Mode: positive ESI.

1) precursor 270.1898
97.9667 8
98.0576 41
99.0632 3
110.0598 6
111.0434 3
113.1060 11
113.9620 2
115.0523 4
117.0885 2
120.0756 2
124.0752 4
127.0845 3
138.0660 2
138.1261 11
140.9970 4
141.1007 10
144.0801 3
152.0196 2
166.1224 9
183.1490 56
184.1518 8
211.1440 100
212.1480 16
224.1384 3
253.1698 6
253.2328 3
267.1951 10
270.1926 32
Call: [M+H]+ of C12H23N5O2; a weak lead is cyclo(L-Leu-Arg), CC(C)CC1NC(=O)C(CCCNC(=N)N)NC1=O or something close to it. Likely class: Carboxylic acids and derivatives. Eluted at 1.7 min.
Annotated peaks: m/z 270.1926 precursor; m/z 211.1440 C11H19N2O2+ loss of CH5N3; m/z 183.1490 C10H19N2O+ loss of C2H5N3O; m/z 166.1224 C10H16NO+ loss of C2H8N4O; m/z 141.1007 C7H13N2O+ loss of C5H11N3O; m/z 138.1261 C9H16N+ loss of C3H8N4O2; m/z 124.0752 C7H10NO+ loss of C5H14N4O; m/z 113.1060 C6H13N2+ loss of C6H11N3O2; m/z 110.0598 C6H8NO+ loss of C6H16N4O
Possible structures for C12H23N5O2 [M+H]+ (probability): cyclo(L-Leu-Arg), CC(C)CC1NC(=O)C(CCCNC(=N)N)NC1=O (60%); CCC(C)C1NC(=O)C(CCCNC(=N)N)NC1=O (in silico) (5%); other (35%)

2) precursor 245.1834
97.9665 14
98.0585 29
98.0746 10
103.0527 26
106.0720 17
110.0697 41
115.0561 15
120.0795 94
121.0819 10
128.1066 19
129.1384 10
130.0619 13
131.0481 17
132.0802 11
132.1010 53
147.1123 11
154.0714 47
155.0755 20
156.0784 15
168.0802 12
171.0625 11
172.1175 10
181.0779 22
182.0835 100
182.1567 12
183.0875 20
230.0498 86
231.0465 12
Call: The ion is C12H25N2O3+. A better scan would help confirm this. Much of the strong signal is not assigned to this ion. Eluted at 3.7 min.

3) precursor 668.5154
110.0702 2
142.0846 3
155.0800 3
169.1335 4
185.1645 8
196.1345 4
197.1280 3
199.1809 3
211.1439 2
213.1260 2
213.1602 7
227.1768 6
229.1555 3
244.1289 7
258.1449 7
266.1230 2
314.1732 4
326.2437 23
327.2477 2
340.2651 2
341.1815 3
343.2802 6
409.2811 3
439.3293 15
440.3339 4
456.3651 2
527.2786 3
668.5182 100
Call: No formula scored well. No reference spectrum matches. Eluted at 4.9 min.

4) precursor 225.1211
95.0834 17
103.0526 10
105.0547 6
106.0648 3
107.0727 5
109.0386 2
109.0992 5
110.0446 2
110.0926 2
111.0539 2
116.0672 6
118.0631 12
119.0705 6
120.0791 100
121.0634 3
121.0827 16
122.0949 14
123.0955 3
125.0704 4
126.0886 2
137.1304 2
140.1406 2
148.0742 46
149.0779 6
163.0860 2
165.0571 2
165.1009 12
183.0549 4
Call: Ion formula probably C11H17N2O3+. Eluted at 5.3 min.
Annotated peaks: m/z 165.1009 C9H13N2O+ loss of C2H4O2; m/z 148.0742 C9H10NO+ loss of C2H7NO2; m/z 125.0704 C6H9N2O+ loss of C5H8O2; m/z 122.0949 C8H12N+ loss of C3H5NO3; m/z 120.0791 C8H10N+ loss of C3H7NO3; m/z 119.0705 C5H11O3+ loss of C6H6N2; m/z 118.0631 C8H8N+ loss of C3H9NO3; m/z 109.0992 C8H13+ loss of C3H4N2O3; m/z 105.0547 C4H9O3+ loss of C7H8N2; m/z 103.0526 C8H7+ loss of C3H10N2O3; m/z 95.0834 C7H11+ loss of C4H6N2O3

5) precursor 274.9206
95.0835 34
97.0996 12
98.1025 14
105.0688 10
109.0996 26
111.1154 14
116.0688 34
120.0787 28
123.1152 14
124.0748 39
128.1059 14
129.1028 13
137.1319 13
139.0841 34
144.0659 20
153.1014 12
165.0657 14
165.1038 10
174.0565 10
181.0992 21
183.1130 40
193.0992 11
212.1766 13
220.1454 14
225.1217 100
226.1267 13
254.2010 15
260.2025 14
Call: No formula scored well. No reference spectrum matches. Eluted at 5.3 min.

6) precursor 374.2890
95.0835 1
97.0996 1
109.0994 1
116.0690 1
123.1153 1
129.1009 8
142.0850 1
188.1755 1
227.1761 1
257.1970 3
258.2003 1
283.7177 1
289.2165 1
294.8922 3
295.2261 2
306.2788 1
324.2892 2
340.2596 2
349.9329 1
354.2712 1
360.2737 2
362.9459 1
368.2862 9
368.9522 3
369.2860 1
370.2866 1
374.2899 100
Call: Fragments with one fitting formula: 116.0690 C5H10NO2+, 97.0996 C7H13+. No formula scored well. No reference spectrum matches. Eluted at 5.9 min.

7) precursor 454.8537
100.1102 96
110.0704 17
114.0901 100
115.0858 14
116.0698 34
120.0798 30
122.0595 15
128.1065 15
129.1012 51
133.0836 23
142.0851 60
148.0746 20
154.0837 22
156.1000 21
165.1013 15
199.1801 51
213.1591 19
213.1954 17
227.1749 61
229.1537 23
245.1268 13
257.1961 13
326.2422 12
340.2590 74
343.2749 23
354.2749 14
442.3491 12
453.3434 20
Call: Fragments with one fitting formula: 116.0698 C5H10NO2+, 115.0858 C5H11N2O+, 100.1102 C6H14N+. No formula scored well. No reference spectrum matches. Eluted at 6.4 min.

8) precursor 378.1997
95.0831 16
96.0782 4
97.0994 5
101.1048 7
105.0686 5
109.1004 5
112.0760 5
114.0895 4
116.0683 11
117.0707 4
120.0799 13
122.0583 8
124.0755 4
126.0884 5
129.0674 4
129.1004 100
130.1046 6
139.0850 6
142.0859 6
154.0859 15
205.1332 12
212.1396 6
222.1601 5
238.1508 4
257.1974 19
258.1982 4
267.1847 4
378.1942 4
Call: Fragments with one fitting formula: 116.0683 C5H10NO2+, 101.1048 C5H13N2+. Tentative formulas, best first: C19H28N3O5+ (score 0.14, explains 93%). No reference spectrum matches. Eluted at 6.5 min.

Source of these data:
Organism: Xenorhabdus
MS platform: impact
Study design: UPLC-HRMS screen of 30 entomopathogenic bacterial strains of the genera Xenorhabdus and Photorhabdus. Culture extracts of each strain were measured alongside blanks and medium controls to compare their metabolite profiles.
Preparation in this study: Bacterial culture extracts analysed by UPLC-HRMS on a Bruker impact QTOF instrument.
Title: Xenorhabdus Photorhabdus GoetheUni
Accession: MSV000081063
